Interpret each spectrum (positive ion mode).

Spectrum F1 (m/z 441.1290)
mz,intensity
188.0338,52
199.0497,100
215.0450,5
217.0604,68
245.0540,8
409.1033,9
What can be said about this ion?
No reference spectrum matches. Tentative formulas, best first: C22H21N2O8+, score 0.59. If right, neutral C22H20N2O8, [M+H]+. If C22H21N2O8+: assigned ions: 409.1033 C21H17N2O7+, 217.0604 C11H9N2O3+, 215.0450 C11H7N2O3+, 199.0497 C11H7N2O2+, 188.0338 C10H6NO3+. Retention 3.4 min.

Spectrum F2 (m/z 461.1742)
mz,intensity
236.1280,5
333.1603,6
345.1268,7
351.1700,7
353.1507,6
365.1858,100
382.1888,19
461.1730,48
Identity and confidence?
Best ion formula, uncertain: C23H29N2O6S+. Confidence 0.69. Retention 3.5 min.
Peaks:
- 236.1280: C13H18NO3+
- 333.1603: C21H21N2O2+ (C2H8O4S lost)
- 345.1268: C18H21N2O3S+ (C5H8O3 lost)
- 351.1700: C21H23N2O3+ (C2H6O3S lost)
- 353.1507: C20H21N2O4+ (C3H8O2S lost)
- 365.1858: C22H25N2O3+ (CH4O3S lost)
- 382.1888: C22H26N2O4+•
- 461.1730: precursor

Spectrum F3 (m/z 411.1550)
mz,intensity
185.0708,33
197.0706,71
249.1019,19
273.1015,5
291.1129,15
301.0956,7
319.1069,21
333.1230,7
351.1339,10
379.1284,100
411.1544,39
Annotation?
Best ion formula, uncertain: C22H23N2O6+. Confidence 0.81. Retention 3.5 min.
Peaks:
- 185.0708: C11H9N2O+
- 197.0706: C12H9N2O+
- 249.1019: C16H13N2O+ (C6H10O5 lost)
- 273.1015: C18H13N2O+ (C4H10O5 lost)
- 291.1129: C18H15N2O2+ (C4H8O4 lost)
- 301.0956: C19H13N2O2+ (C3H10O4 lost)
- 319.1069: C19H15N2O3+ (C3H8O3 lost)
- 333.1230: C20H17N2O3+ (C2H6O3 lost)
- 351.1339: C20H19N2O4+ (C2H4O2 lost)
- 379.1284: C21H19N2O5+ (CH4O lost)
- 411.1544: precursor

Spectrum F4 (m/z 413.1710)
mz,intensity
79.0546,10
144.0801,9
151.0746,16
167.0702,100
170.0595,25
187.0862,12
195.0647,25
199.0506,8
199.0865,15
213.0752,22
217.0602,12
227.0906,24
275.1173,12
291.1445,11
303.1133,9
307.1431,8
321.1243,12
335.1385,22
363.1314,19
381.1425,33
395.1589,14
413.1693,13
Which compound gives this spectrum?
Ion C22H25N2O6+, likely [M+H]+ of C22H24N2O6; structure open. Confidence 0.83. Retention 3.7 min.
Peaks:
- 79.0546: C6H7+
- 144.0801: C10H10N+
- 151.0746: C9H11O2+
- 167.0702: C9H11O3+
- 170.0595: C11H8NO+
- 187.0862: C11H11N2O+
- 195.0647: C10H11O4+
- 199.0506: C11H7N2O2+
- 199.0865: C12H11N2O+
- 213.0752: C10H13O5+
- 217.0602: C11H9N2O3+ (C11H16O3 lost)
- 227.0906: C11H15O5+ (C11H10N2O lost)
- 275.1173: C18H15N2O+ (C4H10O5 lost)
- 303.1133: C19H15N2O2+ (C3H10O4 lost)
- 307.1431: C19H19N2O2+ (C3H6O4 lost)
- 321.1243: C19H17N2O3+ (C3H8O3 lost)
- 335.1385: C20H19N2O3+ (C2H6O3 lost)
- 381.1425: C21H21N2O5+ (CH4O lost)
- 395.1589: C22H23N2O5+ (H2O lost)
- 413.1693: precursor

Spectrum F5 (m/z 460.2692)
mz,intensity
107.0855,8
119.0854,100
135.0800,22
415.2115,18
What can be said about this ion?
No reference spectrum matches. Tentative formulas, best first: C26H38NO6+, score 0.77. If C26H38NO6+: main product ions: 415.2115 C24H31O6+, 135.0800 C9H11O+, 119.0854 C9H11+, 107.0855 C8H11+. Mass differences fit C2H7N to 415.2115. Retention 3.8 min.

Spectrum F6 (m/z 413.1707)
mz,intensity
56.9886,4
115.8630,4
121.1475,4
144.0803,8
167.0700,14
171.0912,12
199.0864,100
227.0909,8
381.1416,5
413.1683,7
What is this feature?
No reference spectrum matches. Tentative formulas, best first: C22H25N2O6+, score 0.74. If right, neutral C22H24N2O6, [M+H]+. If C22H25N2O6+: main product ions: 227.0909 C11H15O5+, 199.0864 C12H11N2O+, 171.0912 C11H11N2+, 167.0700 C9H11O3+, 144.0803 C10H10N+. Retention 3.9 min.

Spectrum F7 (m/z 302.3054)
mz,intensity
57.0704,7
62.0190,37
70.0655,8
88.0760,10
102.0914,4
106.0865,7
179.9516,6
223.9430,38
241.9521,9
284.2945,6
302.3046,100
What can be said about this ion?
Ion formula C18H40NO2+; adduct and structure open. Retention 3.9 min.

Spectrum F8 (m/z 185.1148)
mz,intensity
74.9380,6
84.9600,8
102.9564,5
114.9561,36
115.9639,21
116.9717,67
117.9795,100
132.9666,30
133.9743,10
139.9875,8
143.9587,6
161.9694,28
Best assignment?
Likely inorganic or metal-containing ion. Confidence 0.80. Retention 5.0 min.

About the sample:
Instrument: LTQ Orbitrap
Run details: run type: standard; material: pure plant-isolated natural compound; method: positive mode, LTQ Orbitrap
Project: MSMS-Chooser-[PF017811-01]
Tags: Natural Products, Plant isolated compounds, Pure compounds
MassIVE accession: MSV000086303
